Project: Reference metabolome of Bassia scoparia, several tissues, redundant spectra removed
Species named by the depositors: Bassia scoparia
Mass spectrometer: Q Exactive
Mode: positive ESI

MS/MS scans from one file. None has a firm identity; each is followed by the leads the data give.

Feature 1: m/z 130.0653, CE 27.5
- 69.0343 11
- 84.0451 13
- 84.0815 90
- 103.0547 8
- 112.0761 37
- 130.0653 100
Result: Best ion formula, uncertain: C9H8N+. The call may need more than this one scan. Some main peaks are unassigned, so the spectrum may be mixed.

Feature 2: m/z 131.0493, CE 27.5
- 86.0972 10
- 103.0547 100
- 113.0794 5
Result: Losses from the precursor: CO to 103.0547. Fragments with one fitting formula: 103.0547 C8H7+. Formula: undetermined. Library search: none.

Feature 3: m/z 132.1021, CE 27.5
- 58.0660 5 C3H8N+ (C3H6O2 lost)
- 69.0707 8 C5H9+ (CH5NO2 lost)
- 86.0971 100 C5H12N+ (CH2O2 lost)
- 132.1021 20 C6H14NO2+ precursor
Result: Tentatively Isoleucine, CCC(C)C(N)C(=O)O or a related isomer (C6H13NO2, [M+H]+). Class: Carboxylic acids and derivatives.
Candidates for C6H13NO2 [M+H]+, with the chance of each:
- Isoleucine, CCC(C)C(N)C(=O)O, p=0.53
- Leucine, CC(C)CC(N)C(=O)O, p=0.09
- Norleucine, CCCCC(N)C(=O)O, p=0.03
- other, p=0.35

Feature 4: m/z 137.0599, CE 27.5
- 65.0394 6 C5H5+ (C3H4O2 lost)
- 91.0548 100 C7H7+ (CH2O2 lost)
- 119.0495 40 C8H7O+ (H2O lost)
- 137.0597 44 C8H9O2+ precursor
Result: Tentatively Phenylacetic acid, O=C(O)Cc1ccccc1 (C8H8O2, [M+H]+).
Candidates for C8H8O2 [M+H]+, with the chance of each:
- Phenylacetic acid, O=C(O)Cc1ccccc1, p=0.69
- 2'-Hydroxyacetophenone, CC(=O)c1ccccc1O, p=0.05
- 3,4-Dihydroxystyrene, C=Cc1ccc(O)c(O)c1, p=0.04
- other, p=0.22

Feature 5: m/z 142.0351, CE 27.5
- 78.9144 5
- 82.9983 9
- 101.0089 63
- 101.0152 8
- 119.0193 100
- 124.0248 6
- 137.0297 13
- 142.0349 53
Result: Probably not a sample metabolite as such: magnesium adduct ion, MgC4H8NO3+.

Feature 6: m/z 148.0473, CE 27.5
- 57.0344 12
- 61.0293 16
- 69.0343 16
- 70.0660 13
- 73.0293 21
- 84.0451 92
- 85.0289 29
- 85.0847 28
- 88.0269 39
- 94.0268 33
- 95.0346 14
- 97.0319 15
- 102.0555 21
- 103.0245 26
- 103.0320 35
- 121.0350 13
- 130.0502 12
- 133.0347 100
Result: Losses from the precursor: C2H4O2 to 88.0269. Fragments with one fitting formula: 102.0555 C4H8NO2+, 84.0451 C4H6NO+. Formula: undetermined. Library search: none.

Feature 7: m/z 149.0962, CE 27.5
- 55.0187 16 C3H3O+ (C7H10 lost)
- 65.0394 42 C5H5+ (C5H8O lost)
- 79.0549 37 C6H7+ (C4H6O lost)
- 89.0392 35 C7H5+ (C3H8O lost)
- 91.0549 36 C7H7+ (C3H6O lost)
- 93.0339 9 C6H5O+ (C4H8 lost)
- 93.0705 43 C7H9+ (C3H4O lost)
- 103.0545 11 C8H7+ (C2H6O lost)
- 105.0703 42 C8H9+ (C2H4O lost)
- 107.0498 9 C7H7O+ (C3H6 lost)
- 107.0860 57 C8H11+ (C2H2O lost)
- 117.0339 17
- 121.0287 60
- 121.0397 17
- 121.0652 24 C8H9O+ (C2H4 lost)
- 121.1016 16 C9H13+ (CO lost)
- 131.0857 27 C10H11+ (H2O lost)
- 149.0963 100 C10H13O+ precursor
Result: Ion formula C10H13O+; adduct and structure open.

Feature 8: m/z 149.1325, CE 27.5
- 53.0394 5 C4H5+ (C7H12 lost)
- 65.0394 67 C5H5+ (C6H12 lost)
- 69.0706 8 C5H9+ (C6H8 lost)
- 79.0549 14 C6H7+ (C5H10 lost)
- 81.0705 16 C6H9+ (C5H8 lost)
- 91.0549 22 C7H7+ (C4H10 lost)
- 93.0343 18
- 93.0705 51 C7H9+ (C4H8 lost)
- 103.0547 9
- 105.0703 12 C8H9+ (C3H8 lost)
- 107.0860 46 C8H11+ (C3H6 lost)
- 108.0447 8
- 111.0448 10
- 121.0287 100
- 121.0398 31
- 121.0648 12
- 121.1016 33 C9H13+ (C2H4 lost)
- 149.1327 29 C11H17+ precursor
Result: Ion formula C11H17+; adduct and structure open.

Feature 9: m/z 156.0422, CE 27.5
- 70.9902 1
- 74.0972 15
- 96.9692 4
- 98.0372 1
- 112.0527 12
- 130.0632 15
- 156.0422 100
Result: Losses from the precursor: CO2 to 112.0527, C3H9N to 96.9692. Formula: undetermined. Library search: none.

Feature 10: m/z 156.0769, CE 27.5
- 70.9586 7
- 72.9378 5
- 83.0611 9 C4H7N2+ (C2H3NO2 lost)
- 93.0453 7 C5H5N2+ (CH5NO2 lost)
- 95.0609 8 C5H7N2+ (CH3NO2 lost)
- 98.0969 5
- 110.0717 100 C5H8N3+ (CH2O2 lost)
- 119.0192 6
- 132.9582 13
- 133.0347 9
- 139.0649 5
- 150.9686 10
- 156.0769 12 C6H10N3O2+ precursor
Result: Tentatively histidine, NC(Cc1c[nH]cn1)C(=O)O (C6H9N3O2, [M+H]+). Class: Carboxylic acids and derivatives.
Candidates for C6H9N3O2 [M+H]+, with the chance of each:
- histidine, NC(Cc1c[nH]cn1)C(=O)O, p=0.65
- other, p=0.35

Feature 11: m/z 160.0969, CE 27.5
- 70.0659 10 C4H8N+ (C3H6O3 lost)
- 73.0292 9 C3H5O2+ (C4H9NO lost)
- 84.0815 80 C5H10N+ (C2H4O3 lost)
- 88.0763 13 C4H10NO+ (C3H4O2 lost)
- 98.0971 9 C6H12N+ (CH2O3 lost)
- 100.0249 7
- 100.0762 8 C5H10NO+ (C2H4O2 lost)
- 101.0089 17
- 114.0917 13 C6H12NO+ (CH2O2 lost)
- 116.0474 15
- 119.0193 47
- 133.0347 13
- 137.0296 13
- 142.0350 35
- 142.0864 16 C7H12NO2+ (H2O lost)
- 143.0942 10
- 151.0452 6
- 160.0969 100 C7H14NO3+ precursor
Result: Likely formula C7H13NO3 ([M+H]+, ion C7H14NO3+).

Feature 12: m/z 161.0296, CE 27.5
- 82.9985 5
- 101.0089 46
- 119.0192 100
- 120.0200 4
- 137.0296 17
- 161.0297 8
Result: Probably not a sample metabolite as such: magnesium adduct ion, MgC4H9O5+.

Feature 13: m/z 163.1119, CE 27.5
- 79.0550 7 C6H7+ (C5H8O lost)
- 89.0392 8 C7H5+ (C4H10O lost)
- 91.0548 4 C7H7+ (C4H8O lost)
- 93.0705 6 C7H9+ (C4H6O lost)
- 103.0547 20 C8H7+ (C3H8O lost)
- 105.0704 4 C8H9+ (C3H6O lost)
- 107.0496 10 C7H7O+ (C4H8 lost)
- 107.0860 7 C8H11+ (C3H4O lost)
- 117.0338 7
- 117.0702 4 C9H9+ (C2H6O lost)
- 121.1015 5 C9H13+ (C2H2O lost)
- 131.0493 24
- 135.0442 15
- 135.0805 4 C9H11O+ (C2H4 lost)
- 145.0285 7
- 145.1013 8 C11H13+ (H2O lost)
- 148.0884 10 C10H12O+•
- 163.1118 100 C11H15O+ precursor
Result: Ion formula C11H15O+; adduct and structure open.

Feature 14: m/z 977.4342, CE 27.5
- 81.0706 5 C6H9+
- 95.0861 9 C7H11+
- 99.0059 3 C2H4NaO3+
- 107.0860 4 C8H11+
- 109.1016 5 C8H13+
- 119.0859 5 C9H11+
- 121.1016 4 C9H13+
- 185.0424 3 C6H10NaO5+
- 189.1640 4 C14H21+
- 201.0006 5 C5H6NaO7+
- 201.1640 5 C15H21+
- 215.1797 4 C16H23+
- 359.0221 10 C11H12NaO12+
- 377.0319 12
- 395.0308 8 C9H15O17+
- 623.3912 3 C36H56NaO7+
- 641.4016 4
- 977.4357 100 C47H70NaO20+ precursor
Result: Best ion formula, uncertain: C47H70NaO20+.
Candidates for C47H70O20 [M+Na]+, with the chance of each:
- CC1(C)CCC2(C(=O)OC3OC(CO)C(O)C(O)C3O)CCC3(C)C(=CCC4C5(C)CCC(OC6OC(C(=O)O)C7OC(O)(C(=O)O)C(OCC(=O)O)OC7C6O)C(C)(C)C5CCC43C)C2C1, p=0.30
- CC1(C)CCC2(C(=O)OC3OC(CO)C(O)C(O)C3O)CCC3(C)C(=CCC4C5(C)CCC(OC6OC(C(=O)O)C(O)C7OC(O)(C(=O)O)C(OCC(=O)O)OC67)C(C)(C)C5CCC43C)C2C1, p=0.09
- other, p=0.61

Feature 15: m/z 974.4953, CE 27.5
- 81.0706 19 C6H9+
- 95.0861 41 C7H11+
- 107.0859 24 C8H11+
- 109.1015 26 C8H13+
- 119.0858 18 C9H11+
- 121.1014 25 C9H13+
- 133.1013 15 C10H13+
- 135.1169 18 C10H15+
- 149.1326 21 C11H17+
- 189.1638 27 C14H21+
- 191.1795 52 C14H23+
- 201.1638 33 C15H21+
- 203.1795 36 C15H23+
- 205.1952 31 C15H25+
- 215.1796 17 C16H23+
- 247.1694 23 C16H23O2+
- 393.3516 15 C29H45+
- 439.3571 100 C30H47O2+
Result: [M+NH4]+ of C47H72O20; probably Betavulgaroside III, CC1(C)CCC2(C(=O)OC3OC(CO)C(O)C(O)C3O)CCC3(C)C(=CCC4C5(C)CCC(OC6OC(C(=O)O)C(O)C(OC(OCC(=O)O)C(O)C(=O)O)C6O)C(C)(C)C5CCC43C)C2C1 or a near isomer. Class: Prenol lipids.
Candidates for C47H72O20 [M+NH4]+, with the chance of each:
- Betavulgaroside III, CC1(C)CCC2(C(=O)OC3OC(CO)C(O)C(O)C3O)CCC3(C)C(=CCC4C5(C)CCC(OC6OC(C(=O)O)C(O)C(OC(OCC(=O)O)C(O)C(=O)O)C6O)C(C)(C)C5CCC43C)C2C1, p=0.19
- other, p=0.81

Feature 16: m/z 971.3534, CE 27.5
- 115.0545 5 C9H7+
- 117.0702 8 C9H9+
- 123.0443 6 C7H7O2+
- 137.0598 8 C8H9O2+
- 145.0648 13 C10H9O+
- 147.0441 5 C9H7O2+
- 155.0603 6
- 167.0703 100 C9H11O3+
- 173.0599 24 C11H9O2+
- 181.0495 45 C9H9O4+
- 205.0859 6 C12H13O3+
- 233.0806 5 C13H13O4+
- 235.0964 5 C13H15O4+
- 357.1330 6 C20H21O6+
- 385.1280 15 C21H21O7+
- 417.1542 8 C22H25O8+
- 613.2277 78 C32H37O12+
- 775.2803 29 C38H47O17+
Result: Likely formula C48H58O21 ([M+H]+, ion C48H59O21+).

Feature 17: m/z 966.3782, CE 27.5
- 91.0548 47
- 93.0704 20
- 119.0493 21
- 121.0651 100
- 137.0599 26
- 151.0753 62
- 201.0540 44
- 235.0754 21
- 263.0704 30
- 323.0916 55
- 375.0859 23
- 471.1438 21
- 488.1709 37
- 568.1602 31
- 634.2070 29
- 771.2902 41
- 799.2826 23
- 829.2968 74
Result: Fragments with one fitting formula: 121.0651 C8H9O+, 93.0704 C7H9+, 91.0548 C7H7+. Formula: undetermined. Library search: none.

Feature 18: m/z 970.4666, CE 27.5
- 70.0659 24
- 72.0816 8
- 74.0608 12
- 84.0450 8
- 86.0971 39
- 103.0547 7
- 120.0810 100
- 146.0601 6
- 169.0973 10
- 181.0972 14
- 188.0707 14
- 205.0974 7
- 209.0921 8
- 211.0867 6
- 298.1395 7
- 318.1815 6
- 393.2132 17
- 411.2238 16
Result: Fragments with one fitting formula: 169.0973 C8H13N2O2+, 120.0810 C8H10N+, 103.0547 C8H7+, 86.0971 C5H12N+, 84.0450 C4H6NO+. Formula: undetermined. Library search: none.

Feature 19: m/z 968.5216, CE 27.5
- 84.0450 8 C4H6NO+
- 95.0861 4 C7H11+
- 96.0449 14 C5H6NO+
- 97.0289 5 C5H5O2+
- 98.0606 9 C5H8NO+
- 126.0552 21 C6H8NO2+
- 138.0551 100 C7H8NO2+
- 144.0656 25 C6H10NO3+
- 168.0657 24 C8H10NO3+
- 186.0762 24 C8H12NO4+
- 191.1794 5 C14H23+
- 203.1797 6 C15H23+
- 204.0868 61 C8H14NO5+
- 393.3522 4 C29H45+
Result: Best ion formula, uncertain: C49H78NO18+. Class: Prenol lipids.

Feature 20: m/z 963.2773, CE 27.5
- 69.0343 8 C4H5O+
- 71.0499 5 C4H7O+
- 85.0291 7 C4H5O2+
- 117.0338 11 C8H5O+
- 145.0285 41 C9H5O2+
- 149.0599 5 C9H9O2+
- 177.0547 100 C10H9O3+
- 302.0421 5
- 317.0656 39 C16H13O7+
- 321.0967 8 C16H17O7+
- 339.1075 24 C16H19O8+
Result: Tentatively COc1cc(C=CC(=O)OCC2OC(OC3C(Oc4c(-c5ccc(O)c(OC)c5)oc5cc(OC6OC(C)C(O)C(O)C6O)cc(O)c5c4=O)OC(CO)C(O)C3O)C(O)C(O)C2O)ccc1O or a related isomer (C44H50O24, [M+H]+). Class: Flavonoids.

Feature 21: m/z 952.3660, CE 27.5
- 91.0548 17 C7H7+
- 93.0704 19 C7H9+
- 103.0547 14 C8H7+
- 121.0651 100 C8H9O+
- 137.0599 22 C8H9O2+
- 235.0755 21 C16H11O2+
- 263.0704 30 C17H11O3+
- 323.0914 16 C19H15O5+
- 347.0915 13 C21H15O5+
- 375.0856 21
- 442.1658 16 C27H24NO5+
- 471.1438 45
- 497.1237 21 C29H21O8+
- 634.2076 53
- 769.2755 20 C32H49O21+
- 771.2907 70
- 797.2709 57 C33H49O22+
- 799.2861 96 C33H51O22+
Result: Best ion formula, uncertain: C41H62NO24+.

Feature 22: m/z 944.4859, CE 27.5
- 81.0706 20 C6H9+
- 93.0705 15 C7H9+
- 95.0861 42 C7H11+
- 107.0860 24 C8H11+
- 109.1016 29 C8H13+
- 119.0859 19 C9H11+
- 121.1015 26 C9H13+
- 123.1171 16 C9H15+
- 133.1013 16 C10H13+
- 135.1170 20 C10H15+
- 149.1327 22 C11H17+
- 189.1639 27 C14H21+
- 191.1796 47 C14H23+
- 201.1639 32 C15H21+
- 203.1797 33 C15H23+
- 205.1952 28 C15H25+
- 247.1695 22 C16H23O2+
- 439.3574 100 C30H47O2+
Result: Likely formula C46H70O19 ([M+NH4]+, ion C46H74NO19+).
Candidates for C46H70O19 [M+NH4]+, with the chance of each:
- CC1(C)CCC2(C(=O)OC3OC(CO)C(O)C(O)C3O)CCC3(C)C(=CCC4C5(C)CCC(OC6OC(C(=O)O)C(O)C(OC(OCC(=O)O)C(=O)O)C6O)C(C)(C)C5CCC43C)C2C1, p=0.21
- other, p=0.79

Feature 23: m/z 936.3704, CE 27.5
- 91.0548 11 C7H7+
- 93.0704 13 C7H9+
- 103.0546 10 C8H7+
- 121.0650 73 C8H9O+
- 133.0286 6 C8H5O2+
- 137.0598 12 C8H9O2+
- 235.0754 13 C16H11O2+
- 263.0704 18 C17H11O3+
- 323.0904 8
- 375.0859 13
- 471.1435 32
- 497.1231 10 C29H21O8+
- 512.1704 7 C30H26NO7+
- 538.1495 11 C31H24NO8+
- 634.2070 22 C37H32NO9+
- 675.2344 7 C39H35N2O9+
- 771.2908 45 C45H43N2O10+
- 799.2855 100 C46H43N2O11+
Result: Tentatively COc1cc(C=C(Oc2cc3c(cc2OC)C=C(C(=O)NCCc2ccc(O)cc2)C(C(=O)NCCc2ccc(O)cc2)C3c2ccc(O)c(OC)c2)C(=O)NCCc2ccc(O)cc2)ccc1O or a related isomer (C54H53N3O12, [M+H]+).
Candidates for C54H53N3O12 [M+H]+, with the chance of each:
- COc1cc(C=C(Oc2cc3c(cc2OC)C=C(C(=O)NCCc2ccc(O)cc2)C(C(=O)NCCc2ccc(O)cc2)C3c2ccc(O)c(OC)c2)C(=O)NCCc2ccc(O)cc2)ccc1O, p=0.25
- other, p=0.75

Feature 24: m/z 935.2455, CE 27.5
- 69.0343 7 C4H5O+
- 71.0499 5 C4H7O+
- 85.0291 7 C4H5O2+
- 117.0339 5 C8H5O+
- 135.0441 11 C8H7O2+
- 145.0285 12 C9H5O2+
- 163.0390 100 C9H7O3+
- 177.0547 7 C10H9O3+
- 303.0499 46 C15H11O7+
- 307.0813 6 C15H15O7+
- 325.0918 21 C15H17O8+
Result: Likely formula C42H46O24 ([M+H]+, ion C42H47O24+).
Candidates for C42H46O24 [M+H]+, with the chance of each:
- CC1OC(Oc2cc(O)c3c(=O)c(OC4OC(CO)C(O)C(O)C4OC4OC(COC(=O)C=Cc5ccc(O)c(O)c5)C(O)C(O)C4O)c(-c4ccc(O)c(O)c4)oc3c2)C(O)C(O)C1O, p=0.13
- other, p=0.87

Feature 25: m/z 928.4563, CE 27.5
- 70.0659 20 C4H8N+
- 72.0816 22 C4H10N+
- 74.0608 19 C3H8NO+
- 86.0971 39 C5H12N+
- 120.0811 74 C8H10N+
- 146.0601 42 C9H8NO+
- 159.0918 24 C10H11N2+
- 169.0761 17 C11H9N2+
- 170.0601 21 C11H8NO+
- 188.0707 95 C11H10NO2+
- 205.0973 100 C11H13N2O2+
- 215.0816 16 C12H11N2O2+
- 221.0921 14 C11H13N2O3+
- 238.1188 12 C11H16N3O3+
- 324.1921 14 C16H26N3O4+
- 351.2027 12
- 538.2659 14
- 556.2769 17
Result: Best ion formula, uncertain: C47H62N9O11+.
